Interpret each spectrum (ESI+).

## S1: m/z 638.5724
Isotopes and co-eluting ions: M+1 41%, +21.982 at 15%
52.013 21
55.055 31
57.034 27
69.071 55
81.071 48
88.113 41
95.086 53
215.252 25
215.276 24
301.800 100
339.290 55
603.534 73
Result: Ion formula C39H76NO5+; adduct and structure open. A better scan would help confirm this. tR 242 s. CE 40.

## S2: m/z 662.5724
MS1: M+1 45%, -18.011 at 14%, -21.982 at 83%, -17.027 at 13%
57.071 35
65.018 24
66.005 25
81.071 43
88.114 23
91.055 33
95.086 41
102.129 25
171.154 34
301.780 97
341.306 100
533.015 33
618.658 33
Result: Ion formula probably C41H76NO5+. tR 243 s. CE 40.

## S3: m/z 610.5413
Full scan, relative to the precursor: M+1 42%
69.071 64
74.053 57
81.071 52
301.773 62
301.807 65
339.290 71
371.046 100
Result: Ion formula probably C37H72NO5+. Much of the strong signal is not assigned to this ion. tR 242 s. CE 40.

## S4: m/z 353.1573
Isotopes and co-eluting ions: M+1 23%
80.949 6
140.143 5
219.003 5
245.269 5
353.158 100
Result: Ion formula C16H26NaO7+; adduct and structure open. Another ion of the same compound would help confirm this. tR 243 s. CE 40.

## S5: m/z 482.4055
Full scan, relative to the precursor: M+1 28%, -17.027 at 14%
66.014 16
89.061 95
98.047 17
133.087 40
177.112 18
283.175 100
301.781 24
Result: Ion formula C25H56NO7+; adduct and structure open. A better scan would help confirm this. tR 244 s. CE 40.

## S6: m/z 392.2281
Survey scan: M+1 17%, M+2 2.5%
69.034 11 C4H5O+
113.060 100 C6H9O2+
149.024 4
150.027 3
301.800 2
Result: Tentatively C=C(C)C(=O)OCCOCCOCCOCCOCCOC(=O)C(=C)C (C18H30O8, [M+NH4]+). Confidence 0.67. tR 243 s. CE 40.
Structure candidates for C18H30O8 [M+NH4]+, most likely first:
- C=C(C)C(=O)OCCOCCOCCOCCOCCOC(=O)C(=C)C (67%)
- other (33%)

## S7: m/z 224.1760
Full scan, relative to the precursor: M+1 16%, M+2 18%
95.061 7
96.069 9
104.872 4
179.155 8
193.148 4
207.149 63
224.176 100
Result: Ion formula C12H22N3O+; adduct and structure open. tR 241 s. CE 40.

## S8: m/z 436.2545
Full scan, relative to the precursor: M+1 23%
69.034 11 C4H5O+
113.060 100 C6H9O2+
149.024 2
301.807 5
Result: Tentatively C=C(C)C(=O)OCCOCCOCCOCCOCCOCCOC(=O)C(=C)C (C20H34O9, [M+NH4]+). Likely class: Carboxylic acids and derivatives. Confidence 0.68. tR 243 s. CE 40.
Structure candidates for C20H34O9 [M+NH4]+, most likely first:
- C=C(C)C(=O)OCCOCCOCCOCCOCCOCCOC(=O)C(=C)C (68%)
- other (32%)

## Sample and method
Instrument: Thermo Q Exactive HF hybrid Orbitrap
Run details: run type: blank
Dataset: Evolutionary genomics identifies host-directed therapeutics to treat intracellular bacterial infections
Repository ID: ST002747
